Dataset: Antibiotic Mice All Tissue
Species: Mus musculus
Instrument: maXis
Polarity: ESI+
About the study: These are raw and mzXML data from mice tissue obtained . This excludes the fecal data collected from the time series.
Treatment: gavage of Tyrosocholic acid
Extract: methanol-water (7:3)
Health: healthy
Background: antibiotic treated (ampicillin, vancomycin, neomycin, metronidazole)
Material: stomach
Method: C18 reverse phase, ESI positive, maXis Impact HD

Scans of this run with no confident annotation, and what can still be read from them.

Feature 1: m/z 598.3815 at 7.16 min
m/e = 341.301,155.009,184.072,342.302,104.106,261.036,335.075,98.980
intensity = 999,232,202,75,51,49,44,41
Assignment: Tentatively the lipid LPC 24:5 (C32H56NO7P, [M+H]+). A better scan would help confirm this. (p = 0.57).
Assigned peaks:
  341.301 = C21H41O3+
  184.072 = C5H15NO4P+
  155.009 = C3H8O5P+
  104.106 = C5H14NO+

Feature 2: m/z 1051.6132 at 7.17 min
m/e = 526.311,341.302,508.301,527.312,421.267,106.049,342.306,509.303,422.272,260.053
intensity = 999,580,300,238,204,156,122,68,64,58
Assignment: Composition C48H97N2O18P2+; not identified further.

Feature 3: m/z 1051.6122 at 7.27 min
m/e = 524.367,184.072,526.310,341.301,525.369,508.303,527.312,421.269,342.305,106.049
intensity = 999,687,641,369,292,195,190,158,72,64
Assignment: Tentative composition C48H97N2O18P2+. Some main peaks are unassigned, so the spectrum may be mixed.

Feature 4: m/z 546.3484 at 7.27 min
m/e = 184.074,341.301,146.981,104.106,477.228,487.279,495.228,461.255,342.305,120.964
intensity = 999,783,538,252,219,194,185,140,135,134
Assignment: Tentative composition C26H54NNaO7P+. Class: Glycerophospholipids. (p = 0.84).
Assigned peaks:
  487.279 = C23H45NaO7P+
  341.301 = C21H41O3+
  146.981 = C2H5NaO4P+
  104.106 = C5H14NO+

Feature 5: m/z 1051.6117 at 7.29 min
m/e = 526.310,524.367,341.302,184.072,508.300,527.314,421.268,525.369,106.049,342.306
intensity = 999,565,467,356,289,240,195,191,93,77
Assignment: Tentative composition C48H97N2O18P2+. Some main peaks are unassigned, so the spectrum may be mixed.

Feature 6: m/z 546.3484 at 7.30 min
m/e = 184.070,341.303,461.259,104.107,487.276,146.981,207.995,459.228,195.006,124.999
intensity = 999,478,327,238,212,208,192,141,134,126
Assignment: Tentative composition C26H54NNaO7P+. Class: Glycerophospholipids. (p = 0.58).
Assigned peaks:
  487.276 = C23H45NaO7P+
  461.259 = C21H43NaO7P+
  341.303 = C21H41O3+
  146.981 = C2H5NaO4P+
  104.107 = C5H14NO+

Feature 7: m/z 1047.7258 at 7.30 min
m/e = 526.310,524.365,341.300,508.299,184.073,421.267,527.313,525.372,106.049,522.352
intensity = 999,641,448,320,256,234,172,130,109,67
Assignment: Tentative composition C52H109N2O14P2+. A better scan would help confirm this. Some main peaks are unassigned, so the spectrum may be mixed.

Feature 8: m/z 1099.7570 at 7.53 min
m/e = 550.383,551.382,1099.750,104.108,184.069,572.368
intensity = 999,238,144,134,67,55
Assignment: Composition C56H113N2O14P2+; not identified further. This ion alone may not settle the call. Some main peaks are unassigned, so the spectrum may be mixed.

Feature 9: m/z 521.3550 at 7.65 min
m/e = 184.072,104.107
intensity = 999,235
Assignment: Small ions: 104.107 C5H14NO+. Possible markers: 104.107 (choline). Ranked ion formulas (unconfirmed): C29H49N2O6+ 0.68; C26H53N2O6S+ 0.13. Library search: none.

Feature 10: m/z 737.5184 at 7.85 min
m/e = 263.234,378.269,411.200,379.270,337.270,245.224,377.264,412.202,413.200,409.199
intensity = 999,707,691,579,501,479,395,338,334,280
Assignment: Likely the lipid SM 36:6;O3 (C41H73N2O7P, [M+H]+). A better scan would help confirm this. (p = 0.70).
Assigned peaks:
  411.200 = C20H32N2O5P+
  263.234 = C18H31O+
  245.224 = C18H29+

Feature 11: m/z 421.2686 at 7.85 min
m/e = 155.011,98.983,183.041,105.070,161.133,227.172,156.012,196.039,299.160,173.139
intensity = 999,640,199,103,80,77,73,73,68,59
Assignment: Tentative composition C21H42O6P+. This ion alone may not settle the call.

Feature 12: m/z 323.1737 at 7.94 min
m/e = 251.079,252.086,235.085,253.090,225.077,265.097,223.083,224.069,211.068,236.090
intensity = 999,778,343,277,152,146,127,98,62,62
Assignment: Tentatively 1-(methylamino)-4-(pentylamino)anthracene-9,10-dione, CCCCCNc1ccc(NC)c2c1C(=O)c1ccccc1C2=O or a related isomer (C20H22N2O2, [M+H]+). Class: Anthracenes. (p = 0.52).
Ranked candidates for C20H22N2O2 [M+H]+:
  1-(methylamino)-4-(pentylamino)anthracene-9,10-dione, CCCCCNc1ccc(NC)c2c1C(=O)c1ccccc1C2=O: 30%
  none of these: 70%
Assigned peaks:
  265.097 = C16H13N2O2+
  251.079 = C15H11N2O2+
  235.085 = C15H11N2O+
  224.069 = C14H10NO2+

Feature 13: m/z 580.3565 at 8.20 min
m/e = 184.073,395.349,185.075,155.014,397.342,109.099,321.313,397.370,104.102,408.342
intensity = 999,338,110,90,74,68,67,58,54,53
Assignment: Tentatively the lipid LPS 22:1 (C28H54NO9P, [M+H]+). A better scan would help confirm this. (p = 0.52).
Assigned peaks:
  408.342 = C25H46NO3+
  395.349 = C25H47O3+
  321.313 = C22H41O+
  184.073 = C5H15NO4P+

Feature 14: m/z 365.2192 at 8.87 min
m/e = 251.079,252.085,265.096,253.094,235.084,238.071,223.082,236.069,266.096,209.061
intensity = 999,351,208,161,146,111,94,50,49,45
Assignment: Tentatively 1-(methylamino)-4-(octylamino)anthracene-9,10-dione, CCCCCCCCNc1ccc(NC)c2c1C(=O)c1ccccc1C2=O or a related isomer (C23H28N2O2, [M+H]+). Class: Anthracenes. (p = 0.52).
Ranked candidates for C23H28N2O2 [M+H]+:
  1-(methylamino)-4-(octylamino)anthracene-9,10-dione, CCCCCCCCNc1ccc(NC)c2c1C(=O)c1ccccc1C2=O: 35%
  1-(2-ethylhexylamino)-4-(methylamino)anthracene-9,10-dione, CCCCC(CC)CNc1ccc(NC)c2c1C(=O)c1ccccc1C2=O: 20%
  none of these: 45%
Assigned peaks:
  265.096 = C16H13N2O2+
  253.094 = C15H13N2O2+
  251.079 = C15H11N2O2+
  236.069 = C15H10NO2+
  235.084 = C15H11N2O+

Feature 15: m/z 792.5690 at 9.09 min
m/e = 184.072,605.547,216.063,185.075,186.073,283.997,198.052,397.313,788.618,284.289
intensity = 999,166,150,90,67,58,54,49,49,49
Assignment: Tentative composition C42H83NO10P+. Class: Glycerophospholipids. A better scan would help confirm this. (p = 0.82).
Assigned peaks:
  605.547 = C39H73O4+
  198.052 = C5H13NO5P+
  184.072 = C5H15NO4P+

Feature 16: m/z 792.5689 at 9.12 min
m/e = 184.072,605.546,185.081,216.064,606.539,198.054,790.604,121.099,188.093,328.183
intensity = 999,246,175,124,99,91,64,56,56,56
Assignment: Tentative composition C42H83NO10P+. Class: Glycerophospholipids. A better scan would help confirm this. (p = 0.82).
Assigned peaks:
  605.546 = C39H73O4+
  216.064 = C12H10NO3+
  198.054 = C12H8NO2+
  185.081 = C9H13O4+
  184.072 = C5H15NO4P+
  121.099 = C9H13+

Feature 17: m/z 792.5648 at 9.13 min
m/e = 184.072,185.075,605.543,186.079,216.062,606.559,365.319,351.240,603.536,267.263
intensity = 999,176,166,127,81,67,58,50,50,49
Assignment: Tentative composition C42H83NO10P+. A better scan would help confirm this. (p = 0.71).
Assigned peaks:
  606.559 = C35H77NO4P+
  603.536 = C39H71O4+
  216.062 = C5H15NO6P+
  184.072 = C5H15NO4P+

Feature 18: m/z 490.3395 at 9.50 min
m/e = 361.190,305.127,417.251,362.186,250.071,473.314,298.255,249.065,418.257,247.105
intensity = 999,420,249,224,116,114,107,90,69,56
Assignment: Tentative composition C29H49NO3P+. (p = 0.52).
Assigned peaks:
  473.314 = C29H46O3P+
  417.251 = C25H38O3P+
  362.186 = C20H29NO3P+
  361.190 = C21H30O3P+
  305.127 = C17H22O3P+
  249.065 = C13H14O3P+

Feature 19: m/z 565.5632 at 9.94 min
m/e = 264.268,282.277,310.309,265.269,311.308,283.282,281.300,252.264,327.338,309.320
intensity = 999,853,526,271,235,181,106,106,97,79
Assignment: Tentatively N-[2-(hexadecanoylamino)ethyl]octadecanamide, CCCCCCCCCCCCCCCCCC(=O)NCCNC(=O)CCCCCCCCCCCCCCC or a related isomer (C36H72N2O2, [M+H]+). A better scan would help confirm this. (p = 0.60).
Ranked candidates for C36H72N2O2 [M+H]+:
  N-[2-(hexadecanoylamino)ethyl]octadecanamide, CCCCCCCCCCCCCCCCCC(=O)NCCNC(=O)CCCCCCCCCCCCCCC: 60%
  none of these: 40%
Assigned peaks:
  310.309 = C20H40NO+
  282.277 = C18H36NO+
  264.268 = C18H34N+

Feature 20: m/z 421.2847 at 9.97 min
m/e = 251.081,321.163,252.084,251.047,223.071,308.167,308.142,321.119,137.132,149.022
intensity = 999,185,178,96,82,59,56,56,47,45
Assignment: Ion C27H37N2O2+, likely [M+H]+ of C27H36N2O2; structure open. Class: Anthracenes. A better scan would help confirm this. (p = 0.92).
Ranked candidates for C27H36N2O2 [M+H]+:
  1-(2-ethylhexylamino)-4-(pentylamino)anthracene-9,10-dione, CCCCCNc1ccc(NCC(CC)CCCC)c2c1C(=O)c1ccccc1C2=O: 9%
  CCCCCCCCNc1ccc(NCCCCC)c2c1C(=O)c1ccccc1C2=O (in silico): 8%
  CCCCC(CC)CNc1ccc(NCCC(C)C)c2c1C(=O)c1ccccc1C2=O: 8%
  none of these: 75%
Assigned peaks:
  251.081 = C15H11N2O2+
  137.132 = C10H17+

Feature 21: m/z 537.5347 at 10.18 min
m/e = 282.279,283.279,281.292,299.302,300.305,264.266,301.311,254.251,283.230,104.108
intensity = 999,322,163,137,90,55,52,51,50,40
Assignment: Tentatively N-[2-(hexadecanoylamino)ethyl]hexadecanamide, CCCCCCCCCCCCCCCC(=O)NCCNC(=O)CCCCCCCCCCCCCCC or a related isomer (C34H68N2O2, [M+H]+). Class: Fatty Acyls. (p = 0.67).
Ranked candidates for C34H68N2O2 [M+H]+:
  N-[2-(hexadecanoylamino)ethyl]hexadecanamide, CCCCCCCCCCCCCCCC(=O)NCCNC(=O)CCCCCCCCCCCCCCC: 67%
  none of these: 33%
Assigned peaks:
  301.311 = C19H41O2+
  299.302 = C18H39N2O+
  282.279 = C18H36NO+
  281.292 = C18H37N2+
  264.266 = C18H34N+

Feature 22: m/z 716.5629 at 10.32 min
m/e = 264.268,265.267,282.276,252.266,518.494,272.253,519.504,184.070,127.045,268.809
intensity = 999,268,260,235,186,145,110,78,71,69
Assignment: Likely the lipid HexCer 34:1;O3 (C40H77NO9, [M+H]+). A better scan would help confirm this. (p = 0.89).
Assigned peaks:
  518.494 = C34H64NO2+
  282.276 = C18H36NO+
  264.268 = C18H34N+
  252.266 = C17H34N+

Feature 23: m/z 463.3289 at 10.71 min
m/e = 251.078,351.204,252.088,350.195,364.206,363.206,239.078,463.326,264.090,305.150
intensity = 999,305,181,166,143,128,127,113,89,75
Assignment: Tentatively 1,4-bis(octylamino)anthracene-9,10-dione, CCCCCCCCNc1ccc(NCCCCCCCC)c2c1C(=O)c1ccccc1C2=O or a related isomer (C30H42N2O2, [M+H]+). Class: Anthracenes. (p = 0.52).
Ranked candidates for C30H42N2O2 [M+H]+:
  1,4-bis(octylamino)anthracene-9,10-dione, CCCCCCCCNc1ccc(NCCCCCCCC)c2c1C(=O)c1ccccc1C2=O: 26%
  1,4-bis(2-ethylhexylamino)anthracene-9,10-dione, CCCCC(CC)CNc1ccc(NCC(CC)CCCC)c2c1C(=O)c1ccccc1C2=O: 26%
  none of these: 48%
Assigned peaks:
  463.326 = C30H43N2O2+ (precursor)
  363.206 = C23H27N2O2+
  351.204 = C22H27N2O2+
  305.150 = C21H21O2+
  251.078 = C15H11N2O2+

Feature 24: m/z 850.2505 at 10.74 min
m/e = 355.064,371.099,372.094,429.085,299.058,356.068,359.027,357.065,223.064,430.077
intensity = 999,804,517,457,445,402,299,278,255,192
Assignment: Likely siloxane background ion. (p = 0.95)

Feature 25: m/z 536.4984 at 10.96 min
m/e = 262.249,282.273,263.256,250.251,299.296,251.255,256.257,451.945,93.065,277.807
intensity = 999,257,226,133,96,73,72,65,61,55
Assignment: Tentative composition C34H66NO3+. This ion alone may not settle the call. Some main peaks are unassigned, so the spectrum may be mixed.

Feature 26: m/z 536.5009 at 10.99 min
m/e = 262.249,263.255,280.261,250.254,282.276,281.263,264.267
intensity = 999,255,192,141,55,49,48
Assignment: Tentatively the lipid Cer 34:2;O2 (C34H65NO3, [M+H]+). (p = 0.54).
Assigned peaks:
  282.276 = C18H36NO+
  280.261 = C18H34NO+
  264.267 = C18H34N+
  262.249 = C18H32N+

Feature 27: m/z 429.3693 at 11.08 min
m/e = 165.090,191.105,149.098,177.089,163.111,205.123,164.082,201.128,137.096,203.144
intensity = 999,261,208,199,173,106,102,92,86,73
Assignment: Composition C29H49O2+; not identified further. A better scan would help confirm this. (p = 0.96).
Assigned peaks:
  201.128 = C14H17O+
  191.105 = C12H15O2+
  165.090 = C10H13O2+
  163.111 = C11H15O+
  137.096 = C9H13O+

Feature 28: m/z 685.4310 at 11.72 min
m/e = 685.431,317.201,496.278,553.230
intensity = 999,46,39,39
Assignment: Composition C42H63NaO4P+; not identified further. This ion alone may not settle the call.

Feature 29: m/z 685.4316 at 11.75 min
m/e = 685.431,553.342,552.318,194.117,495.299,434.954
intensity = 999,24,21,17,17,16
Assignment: Composition C42H63NaO4P+; not identified further. This ion alone may not settle the call.

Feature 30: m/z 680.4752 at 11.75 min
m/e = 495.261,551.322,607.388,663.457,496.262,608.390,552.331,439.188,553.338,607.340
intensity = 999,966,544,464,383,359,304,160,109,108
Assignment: Tentative composition C42H67NO4P+. Class: Organic phosphoric acids and derivatives. (p = 0.86).
Assigned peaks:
  607.388 = C38H56O4P+
  553.338 = C34H50O4P+
  551.322 = C34H48O4P+
  495.261 = C30H40O4P+
